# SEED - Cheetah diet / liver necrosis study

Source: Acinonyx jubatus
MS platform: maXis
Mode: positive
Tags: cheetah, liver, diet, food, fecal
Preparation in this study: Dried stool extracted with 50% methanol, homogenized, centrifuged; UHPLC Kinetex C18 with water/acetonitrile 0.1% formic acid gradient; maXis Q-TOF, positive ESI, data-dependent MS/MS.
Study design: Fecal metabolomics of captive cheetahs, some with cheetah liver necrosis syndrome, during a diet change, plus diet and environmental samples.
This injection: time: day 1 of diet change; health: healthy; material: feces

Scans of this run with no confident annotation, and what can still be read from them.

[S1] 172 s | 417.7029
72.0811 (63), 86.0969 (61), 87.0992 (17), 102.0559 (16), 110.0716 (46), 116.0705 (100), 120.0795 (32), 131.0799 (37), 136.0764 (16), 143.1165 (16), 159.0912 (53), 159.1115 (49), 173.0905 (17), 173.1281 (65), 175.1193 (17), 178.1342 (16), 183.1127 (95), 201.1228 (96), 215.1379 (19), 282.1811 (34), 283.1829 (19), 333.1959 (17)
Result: Low-mass fragments fit 173.1281 C8H17N2O2+, 159.0912 C10H11N2+, 116.0705 C5H10NO2+, 110.0716 C5H8N3+, 86.0969 C5H12N+, 72.0811 C4H10N+.

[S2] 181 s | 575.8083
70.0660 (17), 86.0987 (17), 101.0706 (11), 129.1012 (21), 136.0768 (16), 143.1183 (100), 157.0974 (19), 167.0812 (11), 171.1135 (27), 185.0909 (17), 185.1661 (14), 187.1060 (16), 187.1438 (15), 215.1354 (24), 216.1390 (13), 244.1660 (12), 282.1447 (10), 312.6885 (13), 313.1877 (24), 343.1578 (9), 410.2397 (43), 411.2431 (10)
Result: Low-mass fragments fit 167.0812 C8H11N2O2+, 157.0974 C7H13N2O2+, 143.1183 C7H15N2O+, 101.0706 C4H9N2O+.

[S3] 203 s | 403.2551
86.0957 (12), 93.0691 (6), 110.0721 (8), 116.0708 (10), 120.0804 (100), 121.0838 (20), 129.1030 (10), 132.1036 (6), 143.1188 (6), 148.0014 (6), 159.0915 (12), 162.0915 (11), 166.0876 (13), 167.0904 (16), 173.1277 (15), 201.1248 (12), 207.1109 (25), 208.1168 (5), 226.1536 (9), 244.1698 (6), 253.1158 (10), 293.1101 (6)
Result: Likely formula C18H34N4O6 ([M+H]+, ion C18H35N4O6+). A better scan would help confirm this.
Annotated peaks: 86.0957: C5H12N+ | 93.0691: C7H9+ | 110.0721: C5H8N3+ | 116.0708: C5H10NO2+ | 120.0804: C8H10N+ | 129.1030: C6H13N2O+ | 143.1188: C7H15N2O+ | 159.0915: C10H11N2+ | 162.0915: C10H12NO+ | 173.1277: C8H17N2O2+ | 244.1698: C16H22NO+

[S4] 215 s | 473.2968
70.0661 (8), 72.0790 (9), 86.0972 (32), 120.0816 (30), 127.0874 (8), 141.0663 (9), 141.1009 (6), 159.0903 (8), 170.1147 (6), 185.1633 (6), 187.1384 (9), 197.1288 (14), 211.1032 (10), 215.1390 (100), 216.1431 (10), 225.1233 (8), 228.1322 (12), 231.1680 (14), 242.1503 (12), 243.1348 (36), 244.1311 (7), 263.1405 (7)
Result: Tentative composition C22H41N4O7+.
Annotated peaks: 70.0661: C4H8N+ | 86.0972: C5H12N+ | 120.0816: C8H10N+ | 127.0874: C6H11N2O+ | 141.0663: C6H9N2O2+ | 197.1288: C10H17N2O2+ | 211.1032: C5H15N4O5+ | 215.1390: C10H19N2O3+ | 225.1233: C11H17N2O3+ | 242.1503: C11H20N3O3+ | 243.1348: C11H19N2O4+

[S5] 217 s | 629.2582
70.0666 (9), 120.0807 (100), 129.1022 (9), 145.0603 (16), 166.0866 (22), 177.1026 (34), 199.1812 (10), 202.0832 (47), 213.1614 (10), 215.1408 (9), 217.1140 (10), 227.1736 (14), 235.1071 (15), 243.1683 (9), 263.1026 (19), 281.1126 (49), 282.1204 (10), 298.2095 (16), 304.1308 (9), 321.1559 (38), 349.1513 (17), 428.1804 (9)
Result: Low-mass fragments fit 166.0866 C9H12NO2+, 145.0603 C5H9N2O3+, 129.1022 C6H13N2O+, 120.0807 C8H10N+.

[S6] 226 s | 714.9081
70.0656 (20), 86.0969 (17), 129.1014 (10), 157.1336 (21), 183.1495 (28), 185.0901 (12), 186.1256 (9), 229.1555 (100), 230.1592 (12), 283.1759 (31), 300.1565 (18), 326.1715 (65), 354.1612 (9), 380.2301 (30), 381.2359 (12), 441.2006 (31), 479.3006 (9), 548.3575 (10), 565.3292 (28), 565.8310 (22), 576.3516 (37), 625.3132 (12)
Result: Low-mass fragments fit 157.1336 C8H17N2O+, 86.0969 C5H12N+, 70.0656 C4H8N+.

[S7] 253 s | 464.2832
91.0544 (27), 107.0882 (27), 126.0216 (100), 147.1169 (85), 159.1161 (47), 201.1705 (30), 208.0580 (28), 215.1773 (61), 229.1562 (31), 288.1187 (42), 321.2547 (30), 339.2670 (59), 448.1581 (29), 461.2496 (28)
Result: The ion is C26H42NO4S+.
